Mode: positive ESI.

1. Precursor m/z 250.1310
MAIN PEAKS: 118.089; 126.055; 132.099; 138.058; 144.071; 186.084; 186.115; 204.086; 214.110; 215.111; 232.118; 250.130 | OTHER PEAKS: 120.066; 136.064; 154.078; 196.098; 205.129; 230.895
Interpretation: Ion C10H20NO6+, likely [M+H]+ of C10H19NO6; structure open. This scan alone may not settle the call. Confidence 0.86. Eluted at 27 s.
Fragment ions: 118.089 C5H12NO2+; 120.066 C4H10NO3+; 126.055 C6H8NO2+; 186.115 C9H16NO3+ (CH2O2 + H2O lost); 196.098 C10H14NO3+ (3 H2O lost); 204.086 C8H14NO5+ (C2H6O lost); 214.110 C10H16NO4+ (2 H2O lost); 232.118 C10H18NO5+ (H2O lost); 250.130 precursor

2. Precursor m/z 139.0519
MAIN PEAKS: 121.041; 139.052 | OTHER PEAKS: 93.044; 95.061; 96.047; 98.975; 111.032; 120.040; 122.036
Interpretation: Ion C6H7N2O2+, likely [M+H]+ of C6H6N2O2; structure open. Confidence 0.77. Eluted at 25 s.
Fragment ions: 93.044 C5H5N2+ (CH2O2 lost); 95.061 C5H7N2+ (CO2 lost); 121.041 C6H5N2O+ (H2O lost); 139.052 precursor
Structure candidates for C6H6N2O2 [M+H]+, most likely first: Urocanic acid, O=C(O)C=Cc1cnc[nH]1 10%; not listed 90%

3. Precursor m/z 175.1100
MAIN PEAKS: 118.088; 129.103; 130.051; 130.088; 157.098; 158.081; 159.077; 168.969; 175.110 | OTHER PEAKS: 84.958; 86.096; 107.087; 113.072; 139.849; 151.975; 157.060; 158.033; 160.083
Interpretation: Ion C7H15N2O3+, likely [M+H]+ of C7H14N2O3; structure open. Likely class: Carboxylic acids and derivatives. This scan alone may not settle the call. Confidence 0.86. Eluted at 32 s.
Fragment ions: 86.096 C5H12N+ (C2H3NO3 lost); 113.072 C5H9N2O+ (C2H6O2 lost); 118.088 C5H12NO2+ (C2H3NO lost); 129.103 C6H13N2O+ (CH2O2 lost); 130.051 C5H8NO3+ (C2H7N lost); 130.088 C6H12NO2+ (CH3NO lost); 157.098 C7H13N2O2+ (H2O lost); 158.081 C7H12NO3+ (NH3 lost); 159.077 C6H11N2O3+ (CH4 lost); 175.110 precursor
Structure candidates for C7H14N2O3 [M+H]+, most likely first: Gly-Val, CC(C)C(NC(=O)CN)C(=O)O 34%; Glycylnorvaline, CCCC(NC(=O)CN)C(=O)O 11%; not listed 55%

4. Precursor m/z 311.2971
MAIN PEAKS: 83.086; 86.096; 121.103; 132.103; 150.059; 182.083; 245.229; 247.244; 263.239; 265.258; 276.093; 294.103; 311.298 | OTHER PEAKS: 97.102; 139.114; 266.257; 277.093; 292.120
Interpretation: Fragments with one fitting formula: 139.114 C9H15O+, 97.102 C7H13+, 86.096 C5H12N+, 83.086 C6H11+. Eluted at 26 s.

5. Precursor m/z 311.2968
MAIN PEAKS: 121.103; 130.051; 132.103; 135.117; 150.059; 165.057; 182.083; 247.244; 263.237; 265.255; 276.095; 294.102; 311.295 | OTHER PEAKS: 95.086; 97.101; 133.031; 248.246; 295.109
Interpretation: Neutral losses: C2H6O to 265.255. Fragments with one fitting formula: 97.101 C7H13+. Eluted at 25 s.

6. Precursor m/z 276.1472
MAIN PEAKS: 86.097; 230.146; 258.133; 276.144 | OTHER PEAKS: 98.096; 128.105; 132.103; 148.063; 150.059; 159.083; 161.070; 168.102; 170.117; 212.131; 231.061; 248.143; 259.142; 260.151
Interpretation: Best ion formula, uncertain: C12H22NO6+. Eluted at 25 s.

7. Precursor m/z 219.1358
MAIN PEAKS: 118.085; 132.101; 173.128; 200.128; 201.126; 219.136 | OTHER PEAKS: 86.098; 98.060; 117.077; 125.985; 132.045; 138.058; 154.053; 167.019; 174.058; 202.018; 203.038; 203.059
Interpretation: Best ion formula, uncertain: C9H19N2O4+. Eluted at 32 s.

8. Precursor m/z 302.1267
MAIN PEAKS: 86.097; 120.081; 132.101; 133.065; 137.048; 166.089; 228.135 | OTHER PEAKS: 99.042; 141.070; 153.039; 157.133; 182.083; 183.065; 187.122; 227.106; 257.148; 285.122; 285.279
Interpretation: Best ion formula, uncertain: C14H16N5O3+. This scan alone may not settle the call. Confidence 0.74. Eluted at 29 s.
Fragment ions: 120.081 C8H10N+; 133.065 C9H9O+; 141.070 C11H9+; 182.083 C9H12NO3+; 187.122 C12H15N2+

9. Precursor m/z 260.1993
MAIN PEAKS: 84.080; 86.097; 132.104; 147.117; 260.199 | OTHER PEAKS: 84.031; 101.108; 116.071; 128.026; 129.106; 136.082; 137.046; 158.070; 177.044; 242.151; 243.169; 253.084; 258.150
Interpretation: Tentatively Lysyl-Isoleucine, CCC(C)C(NC(=O)C(N)CCCCN)C(=O)O or a related isomer (C12H25N3O3, [M+H]+). Likely class: Carboxylic acids and derivatives. This scan alone may not settle the call. Confidence 0.51. Eluted at 34 s.
Fragment ions: 84.080 C5H10N+; 86.097 C5H12N+; 101.108 C5H13N2+; 116.071 C5H10NO2+; 132.104 C6H14NO2+; 147.117 C11H15+; 243.169 C12H23N2O3+ (NH3 lost); 260.199 precursor

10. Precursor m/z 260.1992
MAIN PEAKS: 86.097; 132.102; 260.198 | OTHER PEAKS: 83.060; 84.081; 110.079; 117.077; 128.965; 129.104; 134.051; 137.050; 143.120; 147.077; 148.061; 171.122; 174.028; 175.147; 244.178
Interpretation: Tentatively Lysyl-Isoleucine, CCC(C)C(NC(=O)C(N)CCCCN)C(=O)O or a related isomer (C12H25N3O3, [M+H]+). Likely class: Carboxylic acids and derivatives. This scan alone may not settle the call. Confidence 0.52. Eluted at 31 s.
Fragment ions: 83.060 C4H7N2+; 84.081 C5H10N+; 86.097 C5H12N+; 129.104 C6H13N2O+; 132.102 C6H14NO2+; 143.120 C7H15N2O+; 147.077 C5H11N2O3+; 175.147 C8H19N2O2+ (C4H7NO lost); 260.198 precursor

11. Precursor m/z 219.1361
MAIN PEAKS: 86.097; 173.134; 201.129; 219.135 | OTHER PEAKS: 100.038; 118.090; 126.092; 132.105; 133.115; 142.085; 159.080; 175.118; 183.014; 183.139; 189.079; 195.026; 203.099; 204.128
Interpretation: Best ion formula, uncertain: C9H19N2O4+. This scan alone may not settle the call. Eluted at 33 s.

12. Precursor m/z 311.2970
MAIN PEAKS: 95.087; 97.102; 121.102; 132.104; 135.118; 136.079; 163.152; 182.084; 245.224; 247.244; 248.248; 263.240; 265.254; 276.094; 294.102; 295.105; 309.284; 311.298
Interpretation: Neutral losses: C2H6O to 265.254. Fragments with one fitting formula: 97.102 C7H13+, 95.087 C7H11+. Eluted at 28 s.

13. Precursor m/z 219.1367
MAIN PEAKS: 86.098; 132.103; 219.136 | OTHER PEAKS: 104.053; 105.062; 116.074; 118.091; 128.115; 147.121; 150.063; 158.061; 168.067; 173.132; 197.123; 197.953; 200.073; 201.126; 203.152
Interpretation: Ion C9H19N2O4+, likely [M+H]+ of C9H18N2O4; structure open. Eluted at 35 s.

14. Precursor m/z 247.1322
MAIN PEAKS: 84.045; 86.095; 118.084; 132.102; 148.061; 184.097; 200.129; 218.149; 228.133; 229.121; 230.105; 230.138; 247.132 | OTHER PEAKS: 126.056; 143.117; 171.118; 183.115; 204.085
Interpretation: Best ion formula, uncertain: C10H19N2O5+. This scan alone may not settle the call. Eluted at 29 s.

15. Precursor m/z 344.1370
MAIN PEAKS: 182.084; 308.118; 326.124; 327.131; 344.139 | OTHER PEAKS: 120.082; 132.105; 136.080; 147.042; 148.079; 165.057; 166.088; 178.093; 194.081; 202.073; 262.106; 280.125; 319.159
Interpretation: Tentatively N-(1-deoxy-fructopyranos-1-yl)-tyrosine betaine, O=C(O)C(Cc1ccc(O)cc1)NCC1(O)OCC(O)C(O)C1O or a related isomer (C15H21NO8, [M+H]+). Likely class: Carboxylic acids and derivatives. Confidence 0.51. Eluted at 36 s.
Fragment ions: 120.082 C8H10N+; 165.057 C9H9O3+; 166.088 C9H12NO2+; 182.084 C9H12NO3+; 194.081 C10H12NO3+; 202.073 C8H12NO5+; 308.118 C15H18NO6+ (2 H2O lost); 326.124 C15H20NO7+ (H2O lost); 344.139 precursor
Structure candidates for C15H21NO8 [M+H]+, most likely first: N-(1-deoxy-fructopyranos-1-yl)-tyrosine betaine, O=C(O)C(Cc1ccc(O)cc1)NCC1(O)OCC(O)C(O)C1O 25%; N-Fructosyl tyrosine, O=C(O)C(Cc1ccc(O)cc1)NCC1(O)OC(CO)C(O)C1O 17%; not listed 58%

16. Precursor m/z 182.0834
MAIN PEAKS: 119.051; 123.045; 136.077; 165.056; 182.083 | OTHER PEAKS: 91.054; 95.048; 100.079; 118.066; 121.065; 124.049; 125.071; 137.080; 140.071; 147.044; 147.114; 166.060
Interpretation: Likely Tyrosine, NC(Cc1ccc(O)cc1)C(=O)O (C9H11NO3, [M+H]+). Likely class: Carboxylic acids and derivatives. Confidence 0.90. Eluted at 18 s.
Fragment ions: 119.051 C8H7O+ (CH5NO2 lost); 123.045 C7H7O2+ (C2H5NO lost); 136.077 C8H10NO+ tyrosine immonium; 147.044 C9H7O2+ (H2O + NH3 lost); 165.056 C9H9O3+ (NH3 lost); 182.083 precursor
Structure candidates for C9H11NO3 [M+H]+, most likely first: Tyrosine, NC(Cc1ccc(O)cc1)C(=O)O 90%; not listed 10%

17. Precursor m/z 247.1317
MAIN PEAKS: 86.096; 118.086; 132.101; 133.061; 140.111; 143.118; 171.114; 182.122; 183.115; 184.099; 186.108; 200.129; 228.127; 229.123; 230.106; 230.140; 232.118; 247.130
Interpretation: Best ion formula, uncertain: C10H19N2O5+. This scan alone may not settle the call. Eluted at 27 s.

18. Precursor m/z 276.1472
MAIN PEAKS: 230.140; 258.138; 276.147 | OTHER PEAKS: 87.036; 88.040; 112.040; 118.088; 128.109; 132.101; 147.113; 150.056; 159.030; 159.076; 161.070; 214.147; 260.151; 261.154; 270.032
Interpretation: Best ion formula, uncertain: C12H22NO6+. This scan alone may not settle the call. Confidence 0.72. Eluted at 26 s.
Fragment ions: 88.040 C3H6NO2+; 112.040 C5H6NO2+; 118.088 C5H12NO2+; 128.109 C7H14NO+; 132.101 C6H14NO2+; 150.056 C8H8NO2+; 159.030 C6H7O5+; 214.147 C11H20NO3+ (CH2O3 lost); 230.140 C11H20NO4+ (CH2O2 lost); 258.138 C12H20NO5+ (H2O lost); 276.147 precursor

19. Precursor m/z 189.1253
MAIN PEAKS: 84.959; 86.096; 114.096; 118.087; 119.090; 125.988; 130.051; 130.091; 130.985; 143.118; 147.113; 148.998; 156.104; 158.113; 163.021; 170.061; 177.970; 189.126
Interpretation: Ion C8H17N2O3+, likely [M+H]+ of C8H16N2O3; structure open. Eluted at 36 s.

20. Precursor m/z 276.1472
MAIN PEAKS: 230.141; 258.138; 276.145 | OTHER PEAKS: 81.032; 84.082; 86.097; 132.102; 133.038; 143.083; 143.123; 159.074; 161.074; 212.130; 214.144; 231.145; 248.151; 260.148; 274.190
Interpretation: Best ion formula, uncertain: C12H22NO6+. This scan alone may not settle the call. Confidence 0.72. Eluted at 24 s.
Fragment ions: 84.082 C5H10N+; 86.097 C5H12N+; 132.102 C6H14NO2+; 212.130 C11H18NO3+ (CH2O2 + H2O lost); 214.144 C11H20NO3+ (CH2O3 lost); 230.141 C11H20NO4+ (CH2O2 lost); 248.151 C11H22NO5+ (CO lost); 276.145 precursor

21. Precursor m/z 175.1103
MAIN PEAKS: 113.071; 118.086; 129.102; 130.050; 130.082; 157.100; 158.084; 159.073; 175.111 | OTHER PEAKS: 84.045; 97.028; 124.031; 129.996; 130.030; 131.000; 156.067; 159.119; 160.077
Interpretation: Ion C7H15N2O3+, likely [M+H]+ of C7H14N2O3; structure open. Likely class: Carboxylic acids and derivatives. This scan alone may not settle the call. Confidence 0.90. Eluted at 34 s.
Fragment ions: 84.045 C4H6NO+ (C3H9NO2 lost); 97.028 C5H5O2+ (C2H10N2O lost); 113.071 C5H9N2O+ (C2H6O2 lost); 118.086 C5H12NO2+ (C2H3NO lost); 129.102 C6H13N2O+ (CH2O2 lost); 130.050 C5H8NO3+ (C2H7N lost); 157.100 C7H13N2O2+ (H2O lost)
Structure candidates for C7H14N2O3 [M+H]+, most likely first: Gly-Val, CC(C)C(NC(=O)CN)C(=O)O 34%; Glycylnorvaline, CCCC(NC(=O)CN)C(=O)O 11%; not listed 55%

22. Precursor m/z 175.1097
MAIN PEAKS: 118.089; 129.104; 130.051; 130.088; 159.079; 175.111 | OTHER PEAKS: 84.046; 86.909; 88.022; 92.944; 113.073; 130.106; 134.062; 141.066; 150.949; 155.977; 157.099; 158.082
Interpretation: Neutral losses: CH3NO to 130.088, C2H7N to 130.051, CH2O2 to 129.104, C3H9NO2 to 84.046. Fragments with one fitting formula: 113.073 C5H9N2O+, 84.046 C4H6NO+. Eluted at 33 s.

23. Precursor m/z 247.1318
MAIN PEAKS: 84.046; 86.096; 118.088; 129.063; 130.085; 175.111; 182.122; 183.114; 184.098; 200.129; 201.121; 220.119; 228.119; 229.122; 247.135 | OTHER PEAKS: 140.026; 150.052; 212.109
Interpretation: Tentative formulas, best first: C10H19N2O5+ (score 0.12, explains 61%). Neutral losses: H2O to 229.122, CH2O2 + H2O to 183.114, C5H7NO3 to 118.088. Fragments with one fitting formula: 118.088 C5H12NO2+, 86.096 C5H12N+, 84.046 C4H6NO+. Eluted at 30 s.

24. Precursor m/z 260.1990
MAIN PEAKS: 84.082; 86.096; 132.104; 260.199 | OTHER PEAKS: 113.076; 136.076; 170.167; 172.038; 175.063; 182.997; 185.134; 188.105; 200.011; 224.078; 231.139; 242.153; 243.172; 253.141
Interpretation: Tentatively Lysyl-Isoleucine, CCC(C)C(NC(=O)C(N)CCCCN)C(=O)O or a related isomer (C12H25N3O3, [M+H]+). Likely class: Carboxylic acids and derivatives. This scan alone may not settle the call. Confidence 0.54. Eluted at 35 s.
Fragment ions: 84.082 C5H10N+; 86.096 C5H12N+; 132.104 C6H14NO2+; 136.076 C8H10NO+; 188.105 C7H14N3O3+ (C5H12 lost); 243.172 C12H23N2O3+ (NH3 lost); 260.199 precursor

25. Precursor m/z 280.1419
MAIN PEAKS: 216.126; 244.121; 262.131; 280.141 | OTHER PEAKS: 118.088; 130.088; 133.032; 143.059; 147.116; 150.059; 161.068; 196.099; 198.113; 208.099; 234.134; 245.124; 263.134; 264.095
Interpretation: Best ion formula, uncertain: C11H22NO7+. Confidence 0.51. Eluted at 18 s.
Fragment ions: 118.088 C5H12NO2+; 130.088 C6H12NO2+; 198.113 C10H16NO3+ (CH6O4 lost); 216.126 C10H18NO4+ (CH2O2 + H2O lost); 234.134 C10H20NO5+ (CH2O2 lost); 244.121 C11H18NO5+ (2 H2O lost); 262.131 C11H20NO6+ (H2O lost); 280.141 precursor

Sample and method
Organism: Mus musculus
Acquired on: maXis
Preparation in this study: Extracts of mouse samples analysed by LC-MS on a maXis qTOF; extraction solvent blanks included.
This injection: model: MUP-uPA; genotype: Cd8a knockout
Data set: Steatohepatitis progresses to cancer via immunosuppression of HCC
